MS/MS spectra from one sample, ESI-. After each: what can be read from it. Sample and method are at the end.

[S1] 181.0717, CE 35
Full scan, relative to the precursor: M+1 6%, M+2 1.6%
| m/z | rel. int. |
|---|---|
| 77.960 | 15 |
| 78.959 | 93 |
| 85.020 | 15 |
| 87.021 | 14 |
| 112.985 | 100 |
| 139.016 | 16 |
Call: Tentative composition C6H13O6-. Much of the strong signal is not assigned to this ion. Eluted at 587 s.

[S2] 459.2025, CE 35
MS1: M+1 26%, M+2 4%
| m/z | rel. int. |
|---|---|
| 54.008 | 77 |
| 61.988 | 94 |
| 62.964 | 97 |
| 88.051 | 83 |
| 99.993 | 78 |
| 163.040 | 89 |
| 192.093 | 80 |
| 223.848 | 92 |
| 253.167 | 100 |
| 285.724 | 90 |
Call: Tentative composition C25H31O8-. Much of the strong signal is not assigned to this ion. Eluted at 588 s.

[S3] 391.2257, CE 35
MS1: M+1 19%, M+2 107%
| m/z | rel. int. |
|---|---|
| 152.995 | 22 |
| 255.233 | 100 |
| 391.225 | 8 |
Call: Tentatively CPA(16:0/0:0), CCCCCCCCCCCCCCCC(=O)OCC1COP(=O)(O)O1 or a related isomer (C19H37O6P, [M-H]-). Class: Glycerophospholipids. Eluted at 585 s.
Fragment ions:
  m/z 152.995 C3H6O5P-
  m/z 255.233 C16H31O2-
  m/z 391.225 C19H36O6P- (precursor)
Candidates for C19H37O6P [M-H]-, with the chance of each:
  CPA(16:0/0:0), CCCCCCCCCCCCCCCC(=O)OCC1COP(=O)(O)O1 (62%)
  none of these (38%)

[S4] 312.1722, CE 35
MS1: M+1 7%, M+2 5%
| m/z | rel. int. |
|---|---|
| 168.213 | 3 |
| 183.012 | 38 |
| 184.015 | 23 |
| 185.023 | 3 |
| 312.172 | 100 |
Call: C17H27O3S-; most likely C17H28O3S as [M-H]-. No structure assigned. Class: Benzene and substituted derivatives. What was isolated is the M+1 isotope of that ion. Eluted at 586 s.

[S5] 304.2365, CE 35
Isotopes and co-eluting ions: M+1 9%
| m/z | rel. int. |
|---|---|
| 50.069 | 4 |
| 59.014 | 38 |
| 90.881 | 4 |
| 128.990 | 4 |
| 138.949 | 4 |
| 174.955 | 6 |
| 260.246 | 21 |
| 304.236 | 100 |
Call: Composition C20H31O2-; not identified further. What was isolated is the M+1 isotope of that ion. Eluted at 586 s.

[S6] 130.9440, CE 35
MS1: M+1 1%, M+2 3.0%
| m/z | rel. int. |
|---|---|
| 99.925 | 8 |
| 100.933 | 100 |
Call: Likely inorganic or metal-containing ion. Eluted at 588 s.

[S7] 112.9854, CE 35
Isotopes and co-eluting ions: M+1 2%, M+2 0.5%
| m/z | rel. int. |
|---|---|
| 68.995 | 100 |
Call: Tentative composition C2F3O2-. Eluted at 590 s.
Fragment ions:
  m/z 68.995 CF3- (loss of CO2)
Candidates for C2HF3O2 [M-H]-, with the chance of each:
  Trifluoroacetic acid, O=C(O)C(F)(F)F (49%)
  none of these (51%)

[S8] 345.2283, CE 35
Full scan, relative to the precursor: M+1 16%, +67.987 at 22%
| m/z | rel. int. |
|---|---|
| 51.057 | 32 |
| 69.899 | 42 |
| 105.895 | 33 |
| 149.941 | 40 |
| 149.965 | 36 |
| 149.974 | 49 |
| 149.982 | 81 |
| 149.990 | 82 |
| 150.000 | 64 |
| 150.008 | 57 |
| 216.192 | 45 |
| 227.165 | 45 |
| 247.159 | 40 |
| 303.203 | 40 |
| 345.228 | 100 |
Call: Tentative composition C18H33O6-. Much of the strong signal is not assigned to this ion. Eluted at 589 s.

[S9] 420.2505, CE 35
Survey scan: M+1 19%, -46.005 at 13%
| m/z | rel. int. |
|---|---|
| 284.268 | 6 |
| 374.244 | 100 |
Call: Tentative composition C22H34N3O5-. Eluted at 586 s.
Fragment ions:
  m/z 374.244 C21H32N3O3- (loss of CH2O2)

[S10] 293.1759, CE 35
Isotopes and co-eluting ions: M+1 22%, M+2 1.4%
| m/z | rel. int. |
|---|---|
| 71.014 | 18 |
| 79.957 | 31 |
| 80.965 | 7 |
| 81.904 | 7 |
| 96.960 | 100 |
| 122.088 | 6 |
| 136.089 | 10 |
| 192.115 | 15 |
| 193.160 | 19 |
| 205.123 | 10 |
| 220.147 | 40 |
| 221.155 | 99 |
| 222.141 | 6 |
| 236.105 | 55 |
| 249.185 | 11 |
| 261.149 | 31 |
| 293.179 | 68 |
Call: Mass differences fit CH4O to 261.149, CO2 to 249.185. Eluted at 586 s.

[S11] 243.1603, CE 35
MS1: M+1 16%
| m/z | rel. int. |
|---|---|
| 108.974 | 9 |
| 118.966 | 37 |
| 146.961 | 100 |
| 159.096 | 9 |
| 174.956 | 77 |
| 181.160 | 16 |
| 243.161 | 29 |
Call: Composition C13H23O4-; not identified further. This scan alone may not settle the call. Much of the strong signal is not assigned to this ion. Eluted at 587 s.

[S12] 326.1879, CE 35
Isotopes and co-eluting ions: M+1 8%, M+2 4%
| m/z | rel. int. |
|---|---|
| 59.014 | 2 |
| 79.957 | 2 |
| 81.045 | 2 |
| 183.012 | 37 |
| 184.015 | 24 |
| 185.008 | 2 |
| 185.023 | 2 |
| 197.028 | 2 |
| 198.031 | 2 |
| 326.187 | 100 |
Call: Tentatively 4-dodecan-6-ylbenzenesulfonic acid, CCCCCCC(CCCCC)c1ccc(S(=O)(=O)O)cc1 or a related isomer (C18H30O3S, [M-H]-). Class: Benzene and substituted derivatives. What was isolated is the M+1 isotope of that ion. Eluted at 588 s.

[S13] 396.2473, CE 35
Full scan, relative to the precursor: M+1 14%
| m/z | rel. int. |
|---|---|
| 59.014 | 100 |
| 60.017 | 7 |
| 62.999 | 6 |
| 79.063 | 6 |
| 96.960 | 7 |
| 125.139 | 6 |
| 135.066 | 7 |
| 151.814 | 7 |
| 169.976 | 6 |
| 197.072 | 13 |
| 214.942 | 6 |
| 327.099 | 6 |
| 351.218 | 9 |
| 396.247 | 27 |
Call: [M-H]- of C22H36O6; best candidate, uncertain: CC(C)(C)c1cc(CCC(=O)OCC(CO)(CO)CO)cc(C(C)(C)C)c1O. What was isolated is the M+1 isotope of that ion. Eluted at 588 s.

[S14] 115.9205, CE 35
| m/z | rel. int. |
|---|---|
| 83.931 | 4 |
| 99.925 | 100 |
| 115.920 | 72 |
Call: Likely inorganic or metal-containing ion. Eluted at 590 s.

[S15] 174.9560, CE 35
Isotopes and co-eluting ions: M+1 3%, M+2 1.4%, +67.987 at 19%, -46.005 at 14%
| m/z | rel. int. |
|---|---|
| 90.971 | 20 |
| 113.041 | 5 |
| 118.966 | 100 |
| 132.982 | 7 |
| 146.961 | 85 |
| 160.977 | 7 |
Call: Likely calcium adduct ion: CaC3H3O6-. Eluted at 586 s.

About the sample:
Source: Homo sapiens
Acquired on: Thermo Fusion Tribrid Orbitrap
Clinical group: non-IBD control
Treatment: none (non-IBD control)
Material: colon biopsy
Sample metadata: chromatography: Reversed phase; ACQUITY UPLC CSH C18 (100 x 1 mm, 1.7 um); factor: Control; sample source: Biopsy
Data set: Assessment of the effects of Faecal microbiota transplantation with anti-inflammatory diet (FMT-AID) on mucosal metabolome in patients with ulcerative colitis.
